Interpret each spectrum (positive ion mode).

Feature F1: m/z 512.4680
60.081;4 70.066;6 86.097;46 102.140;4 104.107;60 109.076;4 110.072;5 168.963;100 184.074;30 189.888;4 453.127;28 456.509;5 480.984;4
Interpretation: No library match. Formula: undetermined. Small ions: 104.107 C5H14NO+, 86.097 C5H12N+, 70.066 C4H8N+. RT = 3.9 min

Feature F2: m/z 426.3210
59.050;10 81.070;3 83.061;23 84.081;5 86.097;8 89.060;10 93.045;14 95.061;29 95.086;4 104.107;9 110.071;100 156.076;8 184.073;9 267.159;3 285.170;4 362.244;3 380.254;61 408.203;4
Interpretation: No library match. Formula: undetermined. Small ions: 104.107 C5H14NO+, 95.061 C5H7N2+, 89.060 C4H9O2+, 86.097 C5H12N+, 83.061 C4H7N2+, 59.050 C3H7O+. RT = 4.0 min

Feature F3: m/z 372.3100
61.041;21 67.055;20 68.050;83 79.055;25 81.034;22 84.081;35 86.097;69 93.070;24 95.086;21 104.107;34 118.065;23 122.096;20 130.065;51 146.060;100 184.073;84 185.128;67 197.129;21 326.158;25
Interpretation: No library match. Formula: undetermined. Small ions: 118.065 C8H8N+, 104.107 C5H14NO+, 95.086 C7H11+, 93.070 C7H9+, 86.097 C5H12N+, 84.081 C5H10N+, 79.055 C6H7+, 68.050 C4H6N+, 67.055 C5H7+. RT = 4.0 min

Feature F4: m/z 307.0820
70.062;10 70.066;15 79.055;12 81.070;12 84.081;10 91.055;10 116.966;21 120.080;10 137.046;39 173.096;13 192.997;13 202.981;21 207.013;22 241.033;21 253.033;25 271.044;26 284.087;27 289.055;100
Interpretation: Tentative composition C16H11N4O3+. The call may need more than this one scan. RT = 4.0 min

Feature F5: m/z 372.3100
68.050;78[C4H6N+] 69.071;36[C5H9+] 79.055;33[C6H7+] 81.070;19[C6H9+] 86.097;83[C5H12N+] 104.107;46[C5H14NO+] 118.065;36[C8H8N+] 130.065;70[C9H8N+] 139.123;58 142.049;19[C6H8NO3+] 146.060;80 185.128;100 188.055;16 188.071;35 197.129;18 243.132;17 308.150;17 326.160;31
Interpretation: Ion formula C21H42NO4+; adduct and structure open. Likely class: Fatty Acyls. This scan alone may not settle the call. RT = 4.0 min

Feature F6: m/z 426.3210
59.050;18[C3H7O+] 62.061;10 81.070;15[C6H9+] 83.061;30 84.081;6 86.097;6 89.060;15 91.055;6[C7H7+] 93.045;15 95.061;29 104.107;13 110.071;100 156.077;11 184.074;12 267.159;14[C15H23O4+] 285.168;26[C15H25O5+] 347.126;6 380.255;42
Interpretation: Tentative composition C24H44NO5+. The call may need more than this one scan. RT = 4.0 min.
Possible structures for C24H40O5 [M+NH4]+ (probability): cholic acid, CC(CCC(=O)O)C1CCC2C3C(O)CC4CC(O)CCC4(C)C3CC(O)C12C, p=8% | avicholic acid, CC(CCC(=O)O)C1C(O)CC2C3C(O)CC4CC(O)CCC4(C)C3CCC21C, p=3% | not listed, p=89%

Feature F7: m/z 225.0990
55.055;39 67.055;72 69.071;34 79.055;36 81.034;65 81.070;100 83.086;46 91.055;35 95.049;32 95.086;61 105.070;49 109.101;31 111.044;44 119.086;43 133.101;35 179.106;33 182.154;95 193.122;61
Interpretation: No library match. Formula: undetermined. Small ions: 133.101 C10H13+, 109.101 C8H13+, 105.070 C8H9+, 95.086 C7H11+, 91.055 C7H7+, 83.086 C6H11+, 81.070 C6H9+, 79.055 C6H7+, 69.071 C5H9+, 67.055 C5H7+, 55.055 C4H7+. RT = 4.0 min

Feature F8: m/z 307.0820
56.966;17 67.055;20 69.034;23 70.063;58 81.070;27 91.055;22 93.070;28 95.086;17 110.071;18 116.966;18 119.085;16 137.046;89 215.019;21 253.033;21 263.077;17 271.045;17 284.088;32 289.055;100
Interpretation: Tentative composition C15H15O7+. This scan alone may not settle the call. RT = 4.0 min

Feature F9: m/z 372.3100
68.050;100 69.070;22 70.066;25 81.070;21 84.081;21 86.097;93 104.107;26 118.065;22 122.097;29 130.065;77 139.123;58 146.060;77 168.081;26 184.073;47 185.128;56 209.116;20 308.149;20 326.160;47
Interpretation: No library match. Formula candidates: C21H42NO4+ (score 0.40, explains 75%). Small ions: 122.097 C8H12N+, 118.065 C8H8N+, 104.107 C5H14NO+, 86.097 C5H12N+, 84.081 C5H10N+, 81.070 C6H9+, 70.066 C4H8N+, 69.070 C5H9+, 68.050 C4H6N+. RT = 4.0 min

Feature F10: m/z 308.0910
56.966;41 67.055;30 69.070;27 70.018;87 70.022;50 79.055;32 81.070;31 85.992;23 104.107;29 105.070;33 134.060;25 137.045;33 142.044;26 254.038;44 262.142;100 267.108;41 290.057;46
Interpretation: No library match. Formula: undetermined. Small ions: 104.107 C5H14NO+, 81.070 C6H9+, 79.055 C6H7+, 69.070 C5H9+, 67.055 C5H7+. RT = 4.0 min

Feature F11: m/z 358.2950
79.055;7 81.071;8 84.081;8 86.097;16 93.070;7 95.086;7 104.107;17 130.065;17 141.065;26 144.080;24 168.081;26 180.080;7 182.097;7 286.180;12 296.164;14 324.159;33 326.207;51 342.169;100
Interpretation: Tentative composition C20H40NO4+. This scan alone may not settle the call. Much of the strong signal is not assigned to this ion. RT = 4.0 min

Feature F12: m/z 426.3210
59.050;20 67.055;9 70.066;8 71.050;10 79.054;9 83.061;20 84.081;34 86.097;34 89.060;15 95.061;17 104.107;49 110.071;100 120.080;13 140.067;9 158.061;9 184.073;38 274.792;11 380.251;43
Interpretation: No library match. Formula: undetermined. Small ions: 104.107 C5H14NO+, 95.061 C5H7N2+, 89.060 C4H9O2+, 86.097 C5H12N+, 84.081 C5H10N+, 83.061 C4H7N2+, 79.054 C6H7+, 70.066 C4H8N+, 67.055 C5H7+, 59.050 C3H7O+. RT = 4.0 min

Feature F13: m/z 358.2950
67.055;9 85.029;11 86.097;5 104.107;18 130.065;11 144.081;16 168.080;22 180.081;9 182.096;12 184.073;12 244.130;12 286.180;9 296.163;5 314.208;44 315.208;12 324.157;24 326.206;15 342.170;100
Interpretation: Tentative composition C20H40NO4+. This scan alone may not settle the call. Much of the strong signal is not assigned to this ion. RT = 4.0 min

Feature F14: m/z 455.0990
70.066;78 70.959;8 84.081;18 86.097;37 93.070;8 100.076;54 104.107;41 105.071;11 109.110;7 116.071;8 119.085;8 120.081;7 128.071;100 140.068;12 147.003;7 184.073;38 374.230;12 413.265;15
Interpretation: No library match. Formula: undetermined. Small ions: 120.081 C8H10N+, 116.071 C5H10NO2+, 105.071 C8H9+, 104.107 C5H14NO+, 93.070 C7H9+, 86.097 C5H12N+, 84.081 C5H10N+, 70.066 C4H8N+. RT = 4.0 min

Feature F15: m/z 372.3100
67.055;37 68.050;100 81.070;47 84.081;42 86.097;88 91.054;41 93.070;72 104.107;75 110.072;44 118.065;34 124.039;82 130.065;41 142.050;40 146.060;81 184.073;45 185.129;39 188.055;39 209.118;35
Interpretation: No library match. Formula: undetermined. Small ions: 142.050 C6H8NO3+, 130.065 C9H8N+, 118.065 C8H8N+, 104.107 C5H14NO+, 93.070 C7H9+, 91.054 C7H7+, 86.097 C5H12N+, 84.081 C5H10N+, 81.070 C6H9+, 68.050 C4H6N+, 67.055 C5H7+. RT = 3.9 min

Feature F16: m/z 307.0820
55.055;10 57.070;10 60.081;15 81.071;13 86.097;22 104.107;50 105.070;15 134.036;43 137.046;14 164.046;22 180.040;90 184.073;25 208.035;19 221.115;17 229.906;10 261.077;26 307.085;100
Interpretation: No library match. Formula: undetermined. Losses from the precursor: CH2O2 to 261.077. Small ions: 105.070 C8H9+, 104.107 C5H14NO+, 86.097 C5H12N+, 81.071 C6H9+, 60.081 C3H10N+, 57.070 C4H9+, 55.055 C4H7+. RT = 4.0 min

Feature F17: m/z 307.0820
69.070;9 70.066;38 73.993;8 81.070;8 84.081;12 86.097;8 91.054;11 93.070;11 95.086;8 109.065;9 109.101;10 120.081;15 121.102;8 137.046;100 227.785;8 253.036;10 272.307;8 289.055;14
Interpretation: Tentative composition C16H11N4O3+. The call may need more than this one scan. RT = 3.9 min

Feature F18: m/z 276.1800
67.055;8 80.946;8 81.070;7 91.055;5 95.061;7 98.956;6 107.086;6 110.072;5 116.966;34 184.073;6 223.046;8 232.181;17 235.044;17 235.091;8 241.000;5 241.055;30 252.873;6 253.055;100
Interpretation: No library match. Formula: undetermined. Small ions: 107.086 C8H11+, 95.061 C5H7N2+, 81.070 C6H9+, 67.055 C5H7+. RT = 3.9 min

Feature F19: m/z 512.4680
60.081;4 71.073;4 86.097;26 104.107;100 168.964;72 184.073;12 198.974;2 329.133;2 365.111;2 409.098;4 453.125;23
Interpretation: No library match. Formula: undetermined. Small ions: 104.107 C5H14NO+, 86.097 C5H12N+. RT = 4.0 min

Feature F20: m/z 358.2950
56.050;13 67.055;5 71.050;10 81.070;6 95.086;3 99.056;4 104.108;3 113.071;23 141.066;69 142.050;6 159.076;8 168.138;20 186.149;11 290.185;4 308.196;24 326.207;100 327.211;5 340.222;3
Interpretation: Tentative composition C20H40NO4+. This scan alone may not settle the call. Much of the strong signal is not assigned to this ion. RT = 4.0 min

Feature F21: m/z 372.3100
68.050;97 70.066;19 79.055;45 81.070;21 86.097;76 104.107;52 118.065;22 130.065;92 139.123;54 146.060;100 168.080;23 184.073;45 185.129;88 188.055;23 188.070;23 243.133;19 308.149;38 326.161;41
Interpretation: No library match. Formula candidates: C21H42NO4+ (score 0.28, explains 70%). Small ions: 104.107 C5H14NO+, 86.097 C5H12N+, 81.070 C6H9+, 79.055 C6H7+, 70.066 C4H8N+, 68.050 C4H6N+. RT = 4.0 min

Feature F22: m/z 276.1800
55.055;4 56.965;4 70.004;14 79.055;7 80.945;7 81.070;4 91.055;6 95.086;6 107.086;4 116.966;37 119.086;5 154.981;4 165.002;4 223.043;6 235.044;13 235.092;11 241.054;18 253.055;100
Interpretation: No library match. Formula: undetermined. Small ions: 95.086 C7H11+, 91.055 C7H7+, 79.055 C6H7+. RT = 4.0 min

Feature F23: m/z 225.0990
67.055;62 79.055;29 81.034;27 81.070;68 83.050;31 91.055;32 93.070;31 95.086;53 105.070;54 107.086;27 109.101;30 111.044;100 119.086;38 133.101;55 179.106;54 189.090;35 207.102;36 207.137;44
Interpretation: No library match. Formula candidates: C9H13N4O3+ (score 0.24, explains 80%). Small ions: 109.101 C8H13+, 107.086 C8H11+, 105.070 C8H9+, 95.086 C7H11+, 93.070 C7H9+, 91.055 C7H7+, 81.070 C6H9+, 79.055 C6H7+, 67.055 C5H7+. RT = 4.0 min

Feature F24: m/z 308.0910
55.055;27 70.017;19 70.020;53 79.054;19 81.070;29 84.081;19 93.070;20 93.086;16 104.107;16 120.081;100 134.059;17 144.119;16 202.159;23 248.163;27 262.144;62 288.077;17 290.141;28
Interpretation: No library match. Formula: undetermined. Small ions: 104.107 C5H14NO+, 93.070 C7H9+, 84.081 C5H10N+, 81.070 C6H9+, 79.054 C6H7+, 55.055 C4H7+. RT = 4.0 min

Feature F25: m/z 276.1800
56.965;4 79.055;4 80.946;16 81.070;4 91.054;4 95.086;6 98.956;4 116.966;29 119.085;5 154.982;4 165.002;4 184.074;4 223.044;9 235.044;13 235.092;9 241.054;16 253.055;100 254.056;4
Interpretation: Tentative composition C13H26NO5+. The call may need more than this one scan. Much of the strong signal is not assigned to this ion. RT = 4.0 min

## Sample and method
Species: Papio
Mass spectrometer: Q Exactive
Preparation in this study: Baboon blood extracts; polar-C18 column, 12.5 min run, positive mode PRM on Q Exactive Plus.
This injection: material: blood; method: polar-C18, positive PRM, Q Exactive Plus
Dataset: Massive UTEP BB Pos PRM 04192019
MassIVE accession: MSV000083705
